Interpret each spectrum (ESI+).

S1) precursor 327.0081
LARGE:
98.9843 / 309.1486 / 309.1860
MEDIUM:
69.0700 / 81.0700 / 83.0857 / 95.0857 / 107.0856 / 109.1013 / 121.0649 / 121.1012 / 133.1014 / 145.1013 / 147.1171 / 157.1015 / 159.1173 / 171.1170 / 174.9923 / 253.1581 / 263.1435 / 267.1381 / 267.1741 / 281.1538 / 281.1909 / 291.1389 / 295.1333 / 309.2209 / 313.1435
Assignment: Tentative composition C9H19Cl3O4P+. Retention time: 1055 s.

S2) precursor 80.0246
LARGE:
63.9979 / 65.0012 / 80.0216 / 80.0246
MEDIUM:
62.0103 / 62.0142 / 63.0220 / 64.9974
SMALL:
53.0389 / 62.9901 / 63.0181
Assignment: Ion formula C2H7OS+; adduct and structure open. What was isolated is the M+1 isotope of that ion. Retention time: 1057 s.

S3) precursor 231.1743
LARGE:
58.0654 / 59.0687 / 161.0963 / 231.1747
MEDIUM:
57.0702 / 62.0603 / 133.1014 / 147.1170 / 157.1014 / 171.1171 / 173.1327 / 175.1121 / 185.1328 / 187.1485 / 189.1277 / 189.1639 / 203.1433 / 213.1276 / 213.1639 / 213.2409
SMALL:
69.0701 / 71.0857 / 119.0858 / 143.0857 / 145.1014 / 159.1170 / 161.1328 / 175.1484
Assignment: Tentative composition C16H23O+. Retention time: 1057 s.

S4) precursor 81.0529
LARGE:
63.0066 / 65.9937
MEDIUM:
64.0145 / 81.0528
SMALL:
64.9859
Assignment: Tentative composition C5H6N+. What was isolated is the M+1 isotope of that ion. Retention time: 1060 s.

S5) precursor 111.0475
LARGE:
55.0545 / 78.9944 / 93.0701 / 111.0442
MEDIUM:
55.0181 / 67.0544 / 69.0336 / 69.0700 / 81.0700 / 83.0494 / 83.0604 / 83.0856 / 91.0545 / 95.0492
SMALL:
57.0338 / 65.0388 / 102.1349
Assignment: Formula: undetermined. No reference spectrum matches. Retention time: 1062 s.

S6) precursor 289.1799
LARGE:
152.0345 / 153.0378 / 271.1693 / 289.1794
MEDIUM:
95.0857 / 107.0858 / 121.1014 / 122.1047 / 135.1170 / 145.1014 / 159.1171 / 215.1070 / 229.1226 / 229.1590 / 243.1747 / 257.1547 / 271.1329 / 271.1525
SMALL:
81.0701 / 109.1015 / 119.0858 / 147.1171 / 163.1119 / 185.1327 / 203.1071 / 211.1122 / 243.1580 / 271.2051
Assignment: Ion formula C18H25O3+; adduct and structure open. Retention time: 1066 s.
Peaks: 81.0701 C6H9+ | 95.0857 C7H11+ | 107.0858 C8H11+ | 109.1015 C8H13+ | 119.0858 C9H11+ | 121.1014 C9H13+ | 135.1170 C10H15+ | 145.1014 C11H13+ | 147.1171 C11H15+ | 159.1171 C12H15+ | 163.1119 C11H15O+ | 185.1327 C14H17+ | 203.1071 C13H15O2+ | 211.1122 C15H15O+ | 215.1070 C14H15O2+ | 229.1226 C15H17O2+ | 229.1590 C16H21O+ | 243.1747 C17H23O+ | 257.1547 C17H21O2+ | 271.1693 C18H23O2+ | 289.1794 C18H25O3+ (precursor)

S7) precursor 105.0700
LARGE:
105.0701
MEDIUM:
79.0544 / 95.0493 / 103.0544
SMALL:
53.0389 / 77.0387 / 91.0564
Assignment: Ion formula C8H9+; adduct and structure open. Retention time: 1066 s.

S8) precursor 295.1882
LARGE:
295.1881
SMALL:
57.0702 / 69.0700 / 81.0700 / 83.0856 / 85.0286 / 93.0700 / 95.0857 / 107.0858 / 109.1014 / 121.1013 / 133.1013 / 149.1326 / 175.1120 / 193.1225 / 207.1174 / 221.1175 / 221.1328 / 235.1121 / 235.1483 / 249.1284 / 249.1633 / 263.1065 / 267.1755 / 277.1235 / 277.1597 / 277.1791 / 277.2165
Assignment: Tentative composition C15H28NaO4+. Another ion of the same compound would help confirm this. Retention time: 1068 s.

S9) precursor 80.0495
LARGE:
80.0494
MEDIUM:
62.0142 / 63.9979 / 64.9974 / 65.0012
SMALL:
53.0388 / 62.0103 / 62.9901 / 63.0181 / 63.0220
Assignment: Tentative composition C5H6N+. Retention time: 1070 s.

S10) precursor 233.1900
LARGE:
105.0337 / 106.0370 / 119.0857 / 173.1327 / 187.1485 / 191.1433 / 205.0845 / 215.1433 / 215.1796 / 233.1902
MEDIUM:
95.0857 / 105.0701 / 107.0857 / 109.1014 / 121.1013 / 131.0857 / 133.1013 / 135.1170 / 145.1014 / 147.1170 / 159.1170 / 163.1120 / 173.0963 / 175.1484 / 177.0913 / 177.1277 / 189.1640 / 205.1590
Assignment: Ion formula C16H25O+; adduct and structure open. Retention time: 1070 s.
Peaks: 95.0857 C7H11+ | 105.0337 C7H5O+ | 105.0701 C8H9+ | 107.0857 C8H11+ | 109.1014 C8H13+ | 119.0857 C9H11+ | 121.1013 C9H13+ | 131.0857 C10H11+ | 133.1013 C10H13+ | 135.1170 C10H15+ | 145.1014 C11H13+ | 147.1170 C11H15+ | 159.1170 C12H15+ | 163.1120 C11H15O+ | 173.1327 C13H17+ | 175.1484 C13H19+ | 177.1277 C12H17O+ | 187.1485 C14H19+ | 189.1640 C14H21+ | 191.1433 C13H19O+ | 205.1590 C14H21O+ | 215.1796 C16H23+ | 233.1902 C16H25O+ (precursor)

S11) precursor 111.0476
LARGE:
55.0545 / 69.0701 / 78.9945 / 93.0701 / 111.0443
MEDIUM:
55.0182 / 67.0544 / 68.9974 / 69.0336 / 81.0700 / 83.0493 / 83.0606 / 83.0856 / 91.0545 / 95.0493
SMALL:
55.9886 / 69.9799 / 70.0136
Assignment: Formula: undetermined. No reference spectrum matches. Retention time: 1073 s.

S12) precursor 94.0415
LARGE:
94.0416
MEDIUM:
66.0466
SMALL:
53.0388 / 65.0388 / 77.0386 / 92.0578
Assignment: Losses from the precursor: CO to 66.0466. Fragments with one fitting formula: 65.0388 C5H5+. Formula: undetermined. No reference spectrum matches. Retention time: 1074 s.

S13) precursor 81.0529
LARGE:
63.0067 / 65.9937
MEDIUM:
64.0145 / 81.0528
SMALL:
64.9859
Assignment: Tentative composition C5H6N+. What was isolated is the M+1 isotope of that ion. Retention time: 1075 s.

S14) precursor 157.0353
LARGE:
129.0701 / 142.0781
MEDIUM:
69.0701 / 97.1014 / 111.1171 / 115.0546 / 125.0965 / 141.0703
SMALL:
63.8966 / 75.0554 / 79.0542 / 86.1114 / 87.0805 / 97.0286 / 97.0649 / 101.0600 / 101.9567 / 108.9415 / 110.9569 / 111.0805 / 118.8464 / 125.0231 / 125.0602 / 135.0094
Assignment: Formula: undetermined. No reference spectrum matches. Retention time: 1077 s.

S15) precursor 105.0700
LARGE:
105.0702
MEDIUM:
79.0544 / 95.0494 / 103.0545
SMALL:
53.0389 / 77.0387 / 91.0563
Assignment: Ion formula C8H9+; adduct and structure open. Retention time: 1077 s.

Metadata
Mass spectrometer: Q Exactive HF
Method: LC-HRMS Q Exactive HF, positive mode
Setting: river, Luxembourg monitoring
Extract: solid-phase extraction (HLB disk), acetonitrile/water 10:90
Material: river surface water
Dataset: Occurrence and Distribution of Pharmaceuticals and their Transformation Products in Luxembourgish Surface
